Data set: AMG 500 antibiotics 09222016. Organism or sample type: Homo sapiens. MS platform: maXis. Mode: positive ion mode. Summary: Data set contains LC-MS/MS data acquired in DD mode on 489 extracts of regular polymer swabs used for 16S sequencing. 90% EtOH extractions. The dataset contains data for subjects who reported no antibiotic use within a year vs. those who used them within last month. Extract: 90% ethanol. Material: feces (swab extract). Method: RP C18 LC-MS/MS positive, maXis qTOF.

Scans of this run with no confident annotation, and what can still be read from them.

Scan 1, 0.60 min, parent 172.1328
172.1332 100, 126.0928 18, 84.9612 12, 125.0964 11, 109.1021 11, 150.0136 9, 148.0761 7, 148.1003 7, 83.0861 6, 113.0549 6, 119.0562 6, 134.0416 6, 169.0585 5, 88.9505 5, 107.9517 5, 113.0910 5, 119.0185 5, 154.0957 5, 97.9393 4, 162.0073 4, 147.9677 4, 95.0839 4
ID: Tentative composition C9H18NO2+.

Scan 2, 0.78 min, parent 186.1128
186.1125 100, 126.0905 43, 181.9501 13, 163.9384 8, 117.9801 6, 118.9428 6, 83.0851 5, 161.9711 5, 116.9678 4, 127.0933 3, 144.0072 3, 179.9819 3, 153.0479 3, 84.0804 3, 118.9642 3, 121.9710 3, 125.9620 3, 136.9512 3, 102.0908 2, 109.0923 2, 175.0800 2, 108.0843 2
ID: Tentative composition C9H16NO3+. Estimated probability 0.60.
Peak assignments: 186.1125 = C9H16NO3+ (precursor); 126.0905 = C7H12NO+ (loss of C2H4O2); 102.0908 = C5H12NO+ (loss of C4H4O2); 84.0804 = C5H10N+; 83.0851 = C6H11+

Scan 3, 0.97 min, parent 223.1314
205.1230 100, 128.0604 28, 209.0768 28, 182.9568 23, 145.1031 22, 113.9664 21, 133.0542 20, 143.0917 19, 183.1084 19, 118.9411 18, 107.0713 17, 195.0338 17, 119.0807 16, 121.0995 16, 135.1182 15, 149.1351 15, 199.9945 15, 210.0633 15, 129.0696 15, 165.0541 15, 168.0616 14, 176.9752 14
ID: Tentative composition C13H19O3+. A better scan would help confirm this. Much of the strong signal is not assigned to this ion.

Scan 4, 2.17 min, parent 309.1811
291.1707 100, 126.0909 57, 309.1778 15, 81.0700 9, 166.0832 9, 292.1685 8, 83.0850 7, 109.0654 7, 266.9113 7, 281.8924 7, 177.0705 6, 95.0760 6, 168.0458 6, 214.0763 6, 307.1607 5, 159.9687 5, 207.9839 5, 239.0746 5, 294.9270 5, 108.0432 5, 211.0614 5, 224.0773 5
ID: C16H25N2O4+; most likely C16H24N2O4 as [M+H]+. No structure assigned.

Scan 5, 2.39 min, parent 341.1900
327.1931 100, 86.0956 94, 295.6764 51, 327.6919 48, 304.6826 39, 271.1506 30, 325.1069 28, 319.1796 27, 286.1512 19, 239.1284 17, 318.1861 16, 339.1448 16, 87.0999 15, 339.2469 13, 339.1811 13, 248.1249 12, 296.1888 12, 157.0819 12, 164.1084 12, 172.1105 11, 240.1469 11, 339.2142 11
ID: Fragments with one fitting formula: 86.0956 C5H12N+.

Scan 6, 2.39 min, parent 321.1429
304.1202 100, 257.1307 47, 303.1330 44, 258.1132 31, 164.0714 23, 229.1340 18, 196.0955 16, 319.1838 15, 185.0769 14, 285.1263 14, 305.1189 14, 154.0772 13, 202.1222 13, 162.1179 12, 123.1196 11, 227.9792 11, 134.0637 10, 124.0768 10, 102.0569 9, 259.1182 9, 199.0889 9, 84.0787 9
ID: Tentative composition C16H21N2O5+. A better scan would help confirm this.

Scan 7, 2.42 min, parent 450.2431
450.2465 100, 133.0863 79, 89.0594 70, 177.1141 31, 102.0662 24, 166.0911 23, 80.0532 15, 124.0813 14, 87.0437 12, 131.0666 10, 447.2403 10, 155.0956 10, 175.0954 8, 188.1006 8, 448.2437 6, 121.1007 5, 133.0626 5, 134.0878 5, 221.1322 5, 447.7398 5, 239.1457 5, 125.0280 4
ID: Fragments with one fitting formula: 121.1007 C9H13+, 89.0594 C4H9O2+, 87.0437 C4H7O2+.

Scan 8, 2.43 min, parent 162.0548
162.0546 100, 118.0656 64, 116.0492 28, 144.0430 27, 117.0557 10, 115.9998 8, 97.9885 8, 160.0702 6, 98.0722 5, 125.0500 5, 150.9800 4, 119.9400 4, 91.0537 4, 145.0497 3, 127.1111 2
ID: Tentative composition C9H8NO2+. This spectrum alone may not be enough to confirm it. Estimated probability 0.73.
Ranked candidates for C9H7NO2 [M+H]+: Indole-3-carboxylic acid, O=C(O)c1c[nH]c2ccccc12 (0.24); 3aH-indole-6-carboxylic acid, O=C(O)C1=CC2=NC=CC2C=C1 (0.04); 3aH-indole-5-carboxylic acid, O=C(O)C1=CC2C=CN=C2C=C1 (0.03); other (0.69)
Peak assignments: 162.0546 = C9H8NO2+ (precursor); 144.0430 = C9H6NO+ (loss of H2O); 118.0656 = C8H8N+ (loss of CO2); 116.0492 = C8H6N+ (loss of CH2O2); 91.0537 = C7H7+ (loss of C2HNO2)

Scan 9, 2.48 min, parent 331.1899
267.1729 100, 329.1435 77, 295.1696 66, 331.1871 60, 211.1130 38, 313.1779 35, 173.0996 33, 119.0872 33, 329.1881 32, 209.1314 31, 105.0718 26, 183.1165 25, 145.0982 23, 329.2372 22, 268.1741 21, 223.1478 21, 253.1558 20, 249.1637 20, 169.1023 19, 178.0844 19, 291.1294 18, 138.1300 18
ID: Losses from the precursor: H2O to 313.1779, CH2O2 + H2O to 267.1729.

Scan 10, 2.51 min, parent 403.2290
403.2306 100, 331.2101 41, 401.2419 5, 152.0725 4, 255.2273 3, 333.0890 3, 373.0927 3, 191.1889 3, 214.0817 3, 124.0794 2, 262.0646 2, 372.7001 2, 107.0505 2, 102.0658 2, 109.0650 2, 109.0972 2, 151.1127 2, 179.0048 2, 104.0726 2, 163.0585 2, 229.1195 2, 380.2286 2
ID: Fragments with one fitting formula: 109.0650 C7H9O+, 102.0658 C3H8N3O+.

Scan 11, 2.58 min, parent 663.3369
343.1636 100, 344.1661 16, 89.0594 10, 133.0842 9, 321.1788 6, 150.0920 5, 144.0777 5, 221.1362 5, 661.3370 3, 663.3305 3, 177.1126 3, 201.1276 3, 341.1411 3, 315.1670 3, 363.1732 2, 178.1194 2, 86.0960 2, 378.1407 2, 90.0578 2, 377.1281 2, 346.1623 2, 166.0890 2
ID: Tentative composition C34H48N4NaO8+. Estimated probability 0.56.
Peak assignments: 663.3305 = C34H48N4NaO8+ (precursor); 343.1636 = C19H23N2O4+; 321.1788 = C17H25N2O4+; 144.0777 = C8H11NNa+

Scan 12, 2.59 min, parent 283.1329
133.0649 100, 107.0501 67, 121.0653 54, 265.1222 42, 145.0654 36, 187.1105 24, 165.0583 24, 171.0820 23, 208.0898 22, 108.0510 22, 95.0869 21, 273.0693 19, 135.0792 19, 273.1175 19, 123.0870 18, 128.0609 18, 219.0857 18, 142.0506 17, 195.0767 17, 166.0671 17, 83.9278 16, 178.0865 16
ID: Tentative composition C18H19O3+.

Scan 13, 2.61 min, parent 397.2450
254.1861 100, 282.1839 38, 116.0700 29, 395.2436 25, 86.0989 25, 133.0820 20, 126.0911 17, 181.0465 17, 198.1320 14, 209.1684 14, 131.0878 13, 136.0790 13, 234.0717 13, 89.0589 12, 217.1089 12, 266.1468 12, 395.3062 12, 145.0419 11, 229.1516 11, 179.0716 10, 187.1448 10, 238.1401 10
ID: Tentative composition C19H33N4O5+. Estimated probability 0.58.
Ranked candidates for C19H32N4O5 [M+H]+: CCC(C)C(NC(=O)C1NC1C(=O)NCC(C)C)C(=O)N1CCCC1C(=O)O (0.19); CC(C)CNC(=O)C1NC1C(=O)NC(CC(C)C)C(=O)N1CCCC1C(=O)O (0.11); other (0.70)
Peak assignments: 282.1839 = C17H22N4+•; 254.1861 = C13H24N3O2+; 217.1089 = C13H15NO2+•; 181.0465 = C7H7N3O3+•; 179.0716 = C13H9N+•; 126.0911 = C7H12NO+; 116.0700 = C5H10NO2+

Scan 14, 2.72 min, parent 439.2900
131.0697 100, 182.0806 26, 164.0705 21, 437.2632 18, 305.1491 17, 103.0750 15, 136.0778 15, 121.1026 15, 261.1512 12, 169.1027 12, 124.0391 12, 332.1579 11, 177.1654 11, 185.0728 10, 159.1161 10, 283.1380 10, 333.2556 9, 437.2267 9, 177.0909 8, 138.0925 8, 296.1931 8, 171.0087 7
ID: Fragments with one fitting formula: 159.1161 C12H15+, 131.0697 C6H11O3+, 124.0391 C6H6NO2+, 103.0750 C5H11O2+.

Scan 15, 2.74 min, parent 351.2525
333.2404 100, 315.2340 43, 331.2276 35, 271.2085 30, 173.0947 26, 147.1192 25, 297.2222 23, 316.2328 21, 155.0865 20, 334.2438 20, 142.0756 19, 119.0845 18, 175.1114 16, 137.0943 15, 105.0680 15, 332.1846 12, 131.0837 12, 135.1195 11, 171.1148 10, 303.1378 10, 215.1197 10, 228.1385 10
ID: C21H35O4+; most likely C21H34O4 as [M+H]+. No structure assigned.

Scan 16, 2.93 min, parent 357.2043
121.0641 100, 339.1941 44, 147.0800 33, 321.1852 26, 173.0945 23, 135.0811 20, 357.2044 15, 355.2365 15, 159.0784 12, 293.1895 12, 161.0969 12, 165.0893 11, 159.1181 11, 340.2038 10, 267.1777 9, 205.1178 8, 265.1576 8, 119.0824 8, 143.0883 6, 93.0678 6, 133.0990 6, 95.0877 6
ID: C22H29O4+; most likely C22H28O4 as [M+H]+. No structure assigned. A better scan would help confirm this. Estimated probability 0.88.
Ranked candidates for C22H28O4 [M+H]+: CC(C(=O)O)C1CCC2C3CCC4=CC(=O)C=CC4(C)C3C(=O)CC12C (0.07); CC1CC2C3CCC4=CC(=O)C=CC4(C)C3CCC2(C)C1C(=O)C(=O)O (0.04); CC(C(=O)O)C1CCC2C3CCC4=CC(=O)C=CC4(C)C3CC(=O)C12C (in silico) (0.04); CC1CC2C3CCC4=CC(=O)C=CC4(C)C34OC4CC2(C)C1C(=O)CO (0.03); other (0.82)
Peak assignments: 357.2044 = C22H29O4+ (precursor); 339.1941 = C22H27O3+ (loss of H2O); 293.1895 = C21H25O+ (loss of CH2O2 + H2O); 265.1576 = C19H21O+ (loss of C3H8O3); 173.0945 = C12H13O+; 147.0800 = C10H11O+; 121.0641 = C8H9O+

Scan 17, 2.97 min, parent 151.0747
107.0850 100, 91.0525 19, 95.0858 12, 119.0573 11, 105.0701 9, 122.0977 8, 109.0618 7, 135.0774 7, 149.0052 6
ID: Composition C9H11O2+; not identified further. A better scan would help confirm this. Estimated probability 0.91.
Peak assignments: 107.0850 = C8H11+ (loss of CO2); 105.0701 = C8H9+ (loss of CH2O2); 95.0858 = C7H11+ (loss of C2O2)

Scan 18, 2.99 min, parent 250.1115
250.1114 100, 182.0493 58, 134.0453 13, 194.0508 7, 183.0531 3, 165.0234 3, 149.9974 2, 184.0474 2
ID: Tentative composition C11H16N5S+. A better scan would help confirm this. Estimated probability 0.70.
Ranked candidates for C11H15N5S [M+H]+: N-(3-methylbut-2-enyl)-2-methylsulfanyl-7H-purin-6-amine, CSc1nc(NCC=C(C)C)c2[nH]cnc2n1 (0.26); other (0.74)
Peak assignments: 250.1114 = C11H16N5S+ (precursor); 182.0493 = C6H8N5S+ (loss of C5H8); 134.0453 = C5H4N5+

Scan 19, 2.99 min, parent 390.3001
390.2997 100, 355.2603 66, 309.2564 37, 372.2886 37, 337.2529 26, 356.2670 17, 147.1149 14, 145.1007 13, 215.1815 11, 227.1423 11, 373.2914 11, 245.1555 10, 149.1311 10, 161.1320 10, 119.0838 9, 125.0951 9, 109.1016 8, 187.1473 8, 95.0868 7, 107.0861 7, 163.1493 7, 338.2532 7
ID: C24H40NO3+; most likely C24H39NO3 as [M+H]+. No structure assigned. Estimated probability 0.76.
Peak assignments: 390.2997 = C24H40NO3+ (precursor); 372.2886 = C24H38NO2+ (loss of H2O); 355.2603 = C24H35O2+ (loss of H2O + NH3); 309.2564 = C23H33+ (loss of CH7NO3); 187.1473 = C14H19+; 161.1320 = C12H17+; 149.1311 = C11H17+; 145.1007 = C11H13+; 125.0951 = C8H13O+; 109.1016 = C8H13+; 107.0861 = C8H11+

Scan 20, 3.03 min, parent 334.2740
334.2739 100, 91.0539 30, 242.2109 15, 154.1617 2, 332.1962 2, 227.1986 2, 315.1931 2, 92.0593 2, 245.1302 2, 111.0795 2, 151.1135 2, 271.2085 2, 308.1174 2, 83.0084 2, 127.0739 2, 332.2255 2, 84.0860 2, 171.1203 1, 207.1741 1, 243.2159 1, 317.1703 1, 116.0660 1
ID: Composition C21H36NO2+; not identified further. Estimated probability 0.95.
Ranked candidates: benzyl-(2-decoxy-2-oxoethyl)-dimethylazanium, CCCCCCCCCCOC(=O)C[N+](C)(C)Cc1ccccc1 as [M]+ (0.20); benzyl N-tridecylcarbamate, CCCCCCCCCCCCCNC(=O)OCc1ccccc1 as [M+H]+ (0.08); other (0.72)
Peak assignments: 334.2739 = C21H36NO2+ (precursor); 242.2109 = C14H28NO2+ (loss of C7H8); 207.1741 = C14H23O+; 127.0739 = C7H11O2+; 111.0795 = C7H11O+; 91.0539 = C7H7+

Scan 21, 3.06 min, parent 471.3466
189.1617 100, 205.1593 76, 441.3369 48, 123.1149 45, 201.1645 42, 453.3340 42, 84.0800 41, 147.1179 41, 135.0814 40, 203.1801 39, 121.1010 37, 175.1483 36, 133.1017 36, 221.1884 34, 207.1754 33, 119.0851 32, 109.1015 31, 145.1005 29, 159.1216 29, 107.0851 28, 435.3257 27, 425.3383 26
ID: Losses from the precursor: H2O to 453.3340, 2 H2O to 435.3257. Fragments with one fitting formula: 145.1005 C11H13+, 121.1010 C9H13+, 119.0851 C9H11+, 109.1015 C8H13+, 107.0851 C8H11+, 84.0800 C5H10N+.

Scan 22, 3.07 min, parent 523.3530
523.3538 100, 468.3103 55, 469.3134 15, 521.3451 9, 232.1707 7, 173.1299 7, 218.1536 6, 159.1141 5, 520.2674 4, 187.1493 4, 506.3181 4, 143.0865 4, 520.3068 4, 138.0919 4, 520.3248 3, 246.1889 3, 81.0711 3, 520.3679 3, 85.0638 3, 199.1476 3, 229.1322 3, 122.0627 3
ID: Tentative composition C32H47N2O4+. Estimated probability 0.51.
Peak assignments: 523.3538 = C32H47N2O4+ (precursor); 468.3103 = C29H42NO4+ (loss of C3H5N); 229.1322 = C14H17N2O+; 218.1536 = C14H20NO+; 199.1476 = C15H19+; 85.0638 = C5H9O+
